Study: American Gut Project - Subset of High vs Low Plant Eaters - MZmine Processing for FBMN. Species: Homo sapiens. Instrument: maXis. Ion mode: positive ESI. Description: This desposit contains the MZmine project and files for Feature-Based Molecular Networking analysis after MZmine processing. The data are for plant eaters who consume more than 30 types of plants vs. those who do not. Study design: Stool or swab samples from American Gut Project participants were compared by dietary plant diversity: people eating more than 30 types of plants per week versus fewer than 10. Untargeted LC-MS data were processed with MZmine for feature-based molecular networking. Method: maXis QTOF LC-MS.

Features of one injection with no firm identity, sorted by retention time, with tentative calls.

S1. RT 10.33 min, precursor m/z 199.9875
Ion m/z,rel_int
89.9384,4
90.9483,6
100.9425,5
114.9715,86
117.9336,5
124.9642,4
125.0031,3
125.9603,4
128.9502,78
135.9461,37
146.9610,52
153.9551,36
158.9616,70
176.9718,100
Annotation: Likely inorganic or metal-containing ion. Confidence 0.80.

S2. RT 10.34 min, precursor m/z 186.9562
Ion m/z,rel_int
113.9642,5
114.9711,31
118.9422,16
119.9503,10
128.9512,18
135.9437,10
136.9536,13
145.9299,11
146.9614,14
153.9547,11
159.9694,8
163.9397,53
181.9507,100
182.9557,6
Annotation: Likely inorganic or metal-containing ion. Confidence 0.80.

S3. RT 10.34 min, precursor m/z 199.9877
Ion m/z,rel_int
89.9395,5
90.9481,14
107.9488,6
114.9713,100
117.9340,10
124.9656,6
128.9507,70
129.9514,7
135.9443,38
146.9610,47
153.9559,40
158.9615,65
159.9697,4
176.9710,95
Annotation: Likely inorganic or metal-containing ion. Confidence 0.80.

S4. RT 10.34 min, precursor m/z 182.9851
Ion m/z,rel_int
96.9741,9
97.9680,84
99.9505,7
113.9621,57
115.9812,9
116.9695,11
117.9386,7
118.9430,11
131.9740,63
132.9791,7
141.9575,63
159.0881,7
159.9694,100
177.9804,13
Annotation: Likely inorganic or metal-containing ion. Confidence 0.80.

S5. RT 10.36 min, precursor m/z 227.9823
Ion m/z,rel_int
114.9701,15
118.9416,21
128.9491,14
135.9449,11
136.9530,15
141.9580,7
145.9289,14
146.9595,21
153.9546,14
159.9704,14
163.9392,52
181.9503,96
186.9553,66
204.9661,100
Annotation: Likely inorganic or metal-containing ion. Confidence 0.80.

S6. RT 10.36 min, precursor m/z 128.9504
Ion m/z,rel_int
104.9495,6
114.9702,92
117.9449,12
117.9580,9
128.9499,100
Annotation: Tentative composition C2H3Cl2O2+.

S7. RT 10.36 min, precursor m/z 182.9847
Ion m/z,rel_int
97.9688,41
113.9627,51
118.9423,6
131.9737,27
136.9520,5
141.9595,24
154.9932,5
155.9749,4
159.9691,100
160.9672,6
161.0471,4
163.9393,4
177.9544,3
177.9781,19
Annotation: Likely inorganic or metal-containing ion. Confidence 0.80.

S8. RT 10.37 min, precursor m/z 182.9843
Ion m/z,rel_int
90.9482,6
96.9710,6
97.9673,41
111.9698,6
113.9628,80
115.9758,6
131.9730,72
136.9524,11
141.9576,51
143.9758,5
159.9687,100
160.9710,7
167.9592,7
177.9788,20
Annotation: Likely inorganic or metal-containing ion. Confidence 0.80.

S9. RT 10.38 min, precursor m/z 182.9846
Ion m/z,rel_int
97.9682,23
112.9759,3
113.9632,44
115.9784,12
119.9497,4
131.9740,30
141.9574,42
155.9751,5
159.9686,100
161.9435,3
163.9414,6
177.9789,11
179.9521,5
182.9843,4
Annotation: Likely inorganic or metal-containing ion. Confidence 0.80.

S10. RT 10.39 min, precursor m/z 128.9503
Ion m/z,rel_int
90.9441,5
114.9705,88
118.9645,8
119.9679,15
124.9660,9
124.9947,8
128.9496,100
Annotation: Tentative composition C2H3Cl2O2+. A better scan would help confirm this. Much of the strong signal is not assigned to this ion.

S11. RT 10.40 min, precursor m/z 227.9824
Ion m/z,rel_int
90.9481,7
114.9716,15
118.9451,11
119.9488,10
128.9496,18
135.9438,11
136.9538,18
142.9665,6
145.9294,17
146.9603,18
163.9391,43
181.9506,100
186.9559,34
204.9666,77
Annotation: Likely inorganic or metal-containing ion. Confidence 0.80.

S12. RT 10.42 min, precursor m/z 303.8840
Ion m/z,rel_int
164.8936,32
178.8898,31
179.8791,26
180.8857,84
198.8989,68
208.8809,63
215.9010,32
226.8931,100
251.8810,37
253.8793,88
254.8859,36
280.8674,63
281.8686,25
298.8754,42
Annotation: Likely inorganic or metal-containing ion. Confidence 0.65.

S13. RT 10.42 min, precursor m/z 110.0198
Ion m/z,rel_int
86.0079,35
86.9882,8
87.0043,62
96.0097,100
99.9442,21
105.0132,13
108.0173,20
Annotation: Probably not a sample metabolite as such: magnesium adduct ion, MgC2H4N3O+. A better scan would help confirm this. Confidence 0.90.

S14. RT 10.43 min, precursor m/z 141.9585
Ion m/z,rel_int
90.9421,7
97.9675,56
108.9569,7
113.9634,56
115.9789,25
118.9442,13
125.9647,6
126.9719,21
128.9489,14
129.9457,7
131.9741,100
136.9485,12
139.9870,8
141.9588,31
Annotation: Likely inorganic or metal-containing ion. Confidence 0.80.

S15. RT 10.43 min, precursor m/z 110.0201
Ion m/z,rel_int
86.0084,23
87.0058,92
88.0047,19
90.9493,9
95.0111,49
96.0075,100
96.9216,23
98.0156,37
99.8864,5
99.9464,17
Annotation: Probably not a sample metabolite as such: magnesium adduct ion, MgC2H4N3O+. A better scan would help confirm this. Confidence 0.90.

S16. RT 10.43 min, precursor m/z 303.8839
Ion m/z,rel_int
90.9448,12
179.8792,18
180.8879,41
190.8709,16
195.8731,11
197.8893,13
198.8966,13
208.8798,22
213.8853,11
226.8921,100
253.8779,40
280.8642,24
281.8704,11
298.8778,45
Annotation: Likely inorganic or metal-containing ion. Confidence 0.80.

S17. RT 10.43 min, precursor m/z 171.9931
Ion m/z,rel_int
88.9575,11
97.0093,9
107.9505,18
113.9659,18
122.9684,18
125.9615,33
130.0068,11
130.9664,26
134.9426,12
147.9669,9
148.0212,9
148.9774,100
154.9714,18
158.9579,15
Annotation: Likely inorganic or metal-containing ion. Confidence 0.65.

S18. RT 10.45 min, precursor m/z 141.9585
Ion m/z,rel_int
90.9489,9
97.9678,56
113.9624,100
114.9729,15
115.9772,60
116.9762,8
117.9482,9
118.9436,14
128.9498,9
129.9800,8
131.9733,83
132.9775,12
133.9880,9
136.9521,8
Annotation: Likely inorganic or metal-containing ion. Confidence 0.80.

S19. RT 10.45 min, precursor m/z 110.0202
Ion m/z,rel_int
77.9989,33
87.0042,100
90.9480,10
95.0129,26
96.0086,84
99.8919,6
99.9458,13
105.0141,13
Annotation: Probably not a sample metabolite as such: magnesium adduct ion, MgC2H4N3O+. A better scan would help confirm this. Confidence 0.90.

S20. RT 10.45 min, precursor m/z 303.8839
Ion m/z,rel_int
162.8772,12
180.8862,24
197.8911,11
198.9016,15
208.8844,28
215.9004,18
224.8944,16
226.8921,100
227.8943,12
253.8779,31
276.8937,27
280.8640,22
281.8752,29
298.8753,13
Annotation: Likely inorganic or metal-containing ion. Confidence 0.80.

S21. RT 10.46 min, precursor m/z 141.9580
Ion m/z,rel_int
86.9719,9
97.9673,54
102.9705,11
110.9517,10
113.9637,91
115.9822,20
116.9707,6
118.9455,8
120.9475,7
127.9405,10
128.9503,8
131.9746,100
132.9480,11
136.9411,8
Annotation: Likely inorganic or metal-containing ion. Confidence 0.80.

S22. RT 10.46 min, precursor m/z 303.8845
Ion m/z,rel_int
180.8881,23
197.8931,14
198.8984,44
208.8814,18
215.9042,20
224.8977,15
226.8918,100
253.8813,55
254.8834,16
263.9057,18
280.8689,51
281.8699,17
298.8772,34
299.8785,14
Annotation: Likely inorganic or metal-containing ion. Confidence 0.80.

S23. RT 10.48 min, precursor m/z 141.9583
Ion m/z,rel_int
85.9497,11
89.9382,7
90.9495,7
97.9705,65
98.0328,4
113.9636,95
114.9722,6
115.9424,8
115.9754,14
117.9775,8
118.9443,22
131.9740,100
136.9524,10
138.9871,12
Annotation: Likely inorganic or metal-containing ion. Confidence 0.80.

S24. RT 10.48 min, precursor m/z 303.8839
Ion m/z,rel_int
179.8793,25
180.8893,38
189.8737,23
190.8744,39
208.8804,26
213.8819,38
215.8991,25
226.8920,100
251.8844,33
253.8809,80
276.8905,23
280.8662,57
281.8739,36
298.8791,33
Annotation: Likely inorganic or metal-containing ion. Confidence 0.65.

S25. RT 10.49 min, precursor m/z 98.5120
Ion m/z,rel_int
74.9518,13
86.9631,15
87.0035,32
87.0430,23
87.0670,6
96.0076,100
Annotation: No confident match or formula.

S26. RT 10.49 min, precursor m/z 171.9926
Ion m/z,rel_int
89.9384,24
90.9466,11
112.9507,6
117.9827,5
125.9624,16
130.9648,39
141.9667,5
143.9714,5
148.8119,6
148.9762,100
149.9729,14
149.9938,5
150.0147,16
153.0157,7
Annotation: Likely inorganic or metal-containing ion. Confidence 0.65.

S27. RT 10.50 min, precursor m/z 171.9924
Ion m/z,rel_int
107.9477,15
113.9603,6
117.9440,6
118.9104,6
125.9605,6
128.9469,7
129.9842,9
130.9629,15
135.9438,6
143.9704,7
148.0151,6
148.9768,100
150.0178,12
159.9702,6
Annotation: Likely inorganic or metal-containing ion. Confidence 0.65.

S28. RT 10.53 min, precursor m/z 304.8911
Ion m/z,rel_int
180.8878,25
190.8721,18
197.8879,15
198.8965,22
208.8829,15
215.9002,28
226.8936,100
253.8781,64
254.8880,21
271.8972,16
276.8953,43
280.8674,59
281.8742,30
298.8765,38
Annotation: Likely inorganic or metal-containing ion. Confidence 0.80.

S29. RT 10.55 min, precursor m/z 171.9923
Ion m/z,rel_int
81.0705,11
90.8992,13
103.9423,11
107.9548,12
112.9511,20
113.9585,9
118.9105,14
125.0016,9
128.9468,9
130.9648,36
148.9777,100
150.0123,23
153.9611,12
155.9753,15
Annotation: Likely inorganic or metal-containing ion. Confidence 0.65.
